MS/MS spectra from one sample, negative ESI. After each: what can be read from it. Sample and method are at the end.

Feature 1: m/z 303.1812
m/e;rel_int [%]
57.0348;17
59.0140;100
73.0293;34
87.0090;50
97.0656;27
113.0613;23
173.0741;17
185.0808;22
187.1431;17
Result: Best ion formula, uncertain: C15H27O6-. The spectrum may be mixed. It comes off at 12.1 min. CE 30.
Peak formulas, by exact mass: 57.0348: C3H5O-; 59.0140: C2H3O2-; 73.0293: C3H5O2-; 87.0090: C3H3O3-; 97.0656: C6H9O-; 113.0613: C6H9O2- (loss of C9H18O4)

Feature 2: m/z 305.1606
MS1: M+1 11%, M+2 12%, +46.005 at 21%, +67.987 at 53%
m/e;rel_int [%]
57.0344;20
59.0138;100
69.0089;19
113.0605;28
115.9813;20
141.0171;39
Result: Ion formula C14H25O7-; adduct and structure open. This scan alone may not settle the call. It comes off at 12.0 min. CE 30.
Peak formulas, by exact mass: 57.0344: C3H5O-; 59.0138: C2H3O2-; 113.0605: C6H9O2- (loss of C8H16O5)

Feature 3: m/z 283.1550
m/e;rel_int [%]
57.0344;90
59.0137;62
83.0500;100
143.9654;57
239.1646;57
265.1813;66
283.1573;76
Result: Tentatively Dihydroartemisinin, CC1CCC2C(C)C(O)OC3OC4(C)CCC1C32OO4 or a related isomer (C15H24O5, [M-H]-). The spectrum may be mixed. It comes off at 12.0 min. CE 30.
Candidates for C15H24O5 [M-H]-, with the chance of each: Dihydroartemisinin, CC1CCC2C(C)C(O)OC3OC4(C)CCC1C32OO4: 0.28; other: 0.72
Peak formulas, by exact mass: 57.0344: C3H5O-; 59.0137: C2H3O2-; 83.0500: C5H7O-; 239.1646: C14H23O3- (loss of CO2); 283.1573: C15H23O5- (precursor)

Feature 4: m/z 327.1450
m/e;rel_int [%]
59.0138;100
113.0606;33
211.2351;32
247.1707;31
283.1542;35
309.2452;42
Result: Best ion formula, uncertain: C16H23O7-. The spectrum may be mixed. It comes off at 12.0 min. CE 30.
Peak formulas, by exact mass: 59.0138: C2H3O2-; 113.0606: C6H9O2-; 283.1542: C15H23O5- (loss of CO2)

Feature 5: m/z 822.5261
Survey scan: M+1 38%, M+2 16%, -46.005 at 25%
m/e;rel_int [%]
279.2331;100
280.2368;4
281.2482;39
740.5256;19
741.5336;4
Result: Best ion formula, uncertain: C43H78NNaO10P-. Another ion of the same compound would help confirm this. It comes off at 12.1 min. CE 30.
Peak formulas, by exact mass: 279.2331: C18H31O2-; 281.2482: C18H33O2-; 740.5256: C41H75NO8P- (loss of C2H3NaO2)

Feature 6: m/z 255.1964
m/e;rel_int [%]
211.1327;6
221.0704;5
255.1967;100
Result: Ion formula C15H27O3-; adduct and structure open. This scan alone may not settle the call. The spectrum may be mixed. It comes off at 12.0 min. CE 30.

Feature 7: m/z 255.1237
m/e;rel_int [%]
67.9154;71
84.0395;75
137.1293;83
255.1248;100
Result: Best ion formula, uncertain: C13H19O5-. This scan alone may not settle the call. The spectrum may be mixed. It comes off at 12.0 min. CE 30.

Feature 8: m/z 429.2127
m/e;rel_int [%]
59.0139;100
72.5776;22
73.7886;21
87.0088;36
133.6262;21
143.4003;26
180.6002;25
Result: Best ion formula, uncertain: C21H33O9-. The spectrum may be mixed. It comes off at 12.1 min. CE 30.
Peak formulas, by exact mass: 59.0139: C2H3O2-; 87.0088: C3H3O3-

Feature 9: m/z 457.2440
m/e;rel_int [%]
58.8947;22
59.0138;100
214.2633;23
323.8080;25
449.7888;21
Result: Best ion formula, uncertain: C23H37O9-. This scan alone may not settle the call. The spectrum may be mixed. It comes off at 12.0 min. CE 30.
Peak formulas, by exact mass: 59.0138: C2H3O2-

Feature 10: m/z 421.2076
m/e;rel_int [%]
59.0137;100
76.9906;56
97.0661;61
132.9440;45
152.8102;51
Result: Best ion formula, uncertain: C19H33O10-. The spectrum may be mixed. It comes off at 12.0 min. CE 30.
Peak formulas, by exact mass: 59.0137: C2H3O2-; 97.0661: C6H9O-

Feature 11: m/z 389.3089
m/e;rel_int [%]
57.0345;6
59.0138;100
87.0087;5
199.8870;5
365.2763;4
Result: Tentative formulas, best first: C22H45O3S- (score 0.55, explains 78%). Top candidate: [M-H]- of C22H46O3S. Under C22H45O3S-: fragments: 87.0087 C3H3O3-, 59.0138 C2H3O2-, 57.0345 C3H5O-. The spectrum may be mixed. It comes off at 12.0 min. CE 30.

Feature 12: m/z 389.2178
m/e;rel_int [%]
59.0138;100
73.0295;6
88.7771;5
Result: Ion formula C19H33O8-; adduct and structure open. This scan alone may not settle the call. The spectrum may be mixed. It comes off at 12.0 min. CE 30.
Peak formulas, by exact mass: 59.0138: C2H3O2-; 73.0295: C3H5O2-

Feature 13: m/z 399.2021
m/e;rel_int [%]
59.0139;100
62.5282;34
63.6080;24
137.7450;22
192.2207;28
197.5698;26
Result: Ion formula C20H31O8-; adduct and structure open. This scan alone may not settle the call. Much of the strong signal is not assigned to this ion. The spectrum may be mixed. It comes off at 12.0 min. CE 30.

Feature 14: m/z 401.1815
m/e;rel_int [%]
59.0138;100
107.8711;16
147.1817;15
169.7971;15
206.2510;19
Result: Ion formula C19H29O9-; adduct and structure open. This scan alone may not settle the call. The spectrum may be mixed. It comes off at 12.0 min. CE 30.
Peak formulas, by exact mass: 59.0138: C2H3O2-

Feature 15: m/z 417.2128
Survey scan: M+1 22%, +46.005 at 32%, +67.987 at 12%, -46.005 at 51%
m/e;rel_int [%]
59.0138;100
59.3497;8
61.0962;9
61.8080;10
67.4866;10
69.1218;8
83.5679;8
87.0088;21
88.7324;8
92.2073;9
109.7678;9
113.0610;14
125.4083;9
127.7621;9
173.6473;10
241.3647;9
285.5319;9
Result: Ion formula C20H33O9-; adduct and structure open. It comes off at 12.0 min. CE 30.
Peak formulas, by exact mass: 59.0138: C2H3O2-; 87.0088: C3H3O3-; 113.0610: C6H9O2-

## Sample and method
Sample origin: Caenorhabditis elegans
Instrument: Thermo Orbitrap ID-X Tribrid
Study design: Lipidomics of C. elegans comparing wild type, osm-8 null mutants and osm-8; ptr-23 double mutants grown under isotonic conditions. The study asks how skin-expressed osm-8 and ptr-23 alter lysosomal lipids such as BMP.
Material: whole worms (day 1 adults)
Medium: NGM plates with OP50, 51 mM NaCl
Genotype: osm-8(dr170) mutant
Time: day 1 adult
Method: negative mode lipidomics, C18
Data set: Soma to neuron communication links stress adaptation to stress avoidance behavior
